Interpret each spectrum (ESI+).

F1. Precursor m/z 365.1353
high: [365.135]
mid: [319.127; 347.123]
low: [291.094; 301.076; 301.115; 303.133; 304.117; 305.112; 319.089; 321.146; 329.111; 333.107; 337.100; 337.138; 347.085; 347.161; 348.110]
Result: Tentative composition C20H22NaO5+. This ion alone may not settle the call. Observed at 74 s.

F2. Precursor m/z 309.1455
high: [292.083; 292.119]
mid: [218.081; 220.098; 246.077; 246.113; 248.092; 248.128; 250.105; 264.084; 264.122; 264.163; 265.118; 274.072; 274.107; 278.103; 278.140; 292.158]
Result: Tentative composition C15H21N2O5+. A better scan would help confirm this. Observed at 74 s.

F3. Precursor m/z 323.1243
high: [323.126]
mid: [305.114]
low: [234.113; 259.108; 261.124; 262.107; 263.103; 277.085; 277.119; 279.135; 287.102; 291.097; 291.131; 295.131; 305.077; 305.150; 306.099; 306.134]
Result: Neutral losses: H2O to 305.114, CH4O to 291.097, CH2O2 to 277.119, C2H4O2 to 263.103. Tentative formulas, best first: C18H20NaO4+ (score 0.14, explains 54%). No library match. Observed at 76 s.

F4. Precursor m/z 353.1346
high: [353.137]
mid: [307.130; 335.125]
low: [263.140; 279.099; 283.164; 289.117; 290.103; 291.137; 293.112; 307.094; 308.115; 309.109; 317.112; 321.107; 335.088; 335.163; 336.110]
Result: Neutral losses: CH4O to 321.107, 2 H2O to 317.112, C2H4O2 to 293.112, CH2O2 + H2O to 289.117. No formula scored well. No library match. Observed at 77 s.

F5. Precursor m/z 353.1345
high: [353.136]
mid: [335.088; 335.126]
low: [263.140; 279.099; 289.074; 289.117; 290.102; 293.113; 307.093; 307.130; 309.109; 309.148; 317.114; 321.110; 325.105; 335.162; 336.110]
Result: Neutral losses: 2 H2O to 317.114, CH2O2 to 307.130, C2H6O to 307.093, C2H4O2 to 293.113. No formula scored well. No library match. Observed at 77 s.

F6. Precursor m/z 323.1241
high: [323.123 [C15H19N2O6+ precursor]]
mid: [277.116 [C14H17N2O4+ (loss of CH2O2)]; 305.111 [C15H17N2O5+ (loss of H2O)]]
low: [233.127 [C13H17N2O2+ (loss of C2H2O4)]; 234.111 [C13H16NO3+ (loss of C2H3NO3)]; 259.103 [C11H17NO6+•]; 261.121; 263.103; 277.080 [C13H13N2O5+ (loss of C2H6O)]; 278.100; 279.132 [C14H19N2O4+ (loss of CO2)]; 287.099; 291.096 [C14H15N2O5+ (loss of CH4O)]; 291.130; 295.128 [C14H19N2O5+ (loss of CO)]; 305.077; 305.147; 306.095 [C15H16NO6+ (loss of NH3)]]
Result: Tentative composition C15H19N2O6+. (p = 0.53). Observed at 78 s.

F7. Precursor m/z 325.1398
high: [325.139 [C15H21N2O6+ precursor]]
mid: [307.128 [C15H19N2O5+ (loss of H2O)]]
low: [236.090 [C12H14NO4+ (loss of C3H7NO2)]; 261.122 [C14H17N2O3+ (loss of CH2O2 + H2O)]; 262.106 [C14H16NO4+ (loss of CH5NO2)]; 263.101 [C13H15N2O4+ (loss of C2H6O2)]; 263.136; 265.080 [C12H13N2O5+ (loss of C3H8O)]; 265.116 [C13H17N2O4+ (loss of C2H4O2)]; 279.099; 279.134 [C14H19N2O4+ (loss of CH2O2)]; 280.117 [C14H18NO5+ (loss of CH3NO)]; 289.116 [C15H17N2O4+ (loss of 2 H2O)]; 290.100 [C15H16NO5+ (loss of H2O + NH3)]; 293.113 [C14H17N2O5+ (loss of CH4O)]; 307.092; 307.163; 308.111 [C15H18NO6+ (loss of NH3)]]
Result: Ion C15H21N2O6+, likely [M+H]+ of C15H20N2O6; structure open. (p = 0.79). Observed at 79 s.

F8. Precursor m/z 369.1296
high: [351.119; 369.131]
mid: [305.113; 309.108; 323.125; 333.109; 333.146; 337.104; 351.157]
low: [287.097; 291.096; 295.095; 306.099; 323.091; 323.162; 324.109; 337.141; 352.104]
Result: Neutral losses: H2O to 351.119, CH3NO to 324.109, C2H4O2 to 309.108, CH2O2 + H2O to 305.113. No formula scored well. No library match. Observed at 80 s.

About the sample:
Source given for the study: environmental samples
MS platform: Q Exactive
Study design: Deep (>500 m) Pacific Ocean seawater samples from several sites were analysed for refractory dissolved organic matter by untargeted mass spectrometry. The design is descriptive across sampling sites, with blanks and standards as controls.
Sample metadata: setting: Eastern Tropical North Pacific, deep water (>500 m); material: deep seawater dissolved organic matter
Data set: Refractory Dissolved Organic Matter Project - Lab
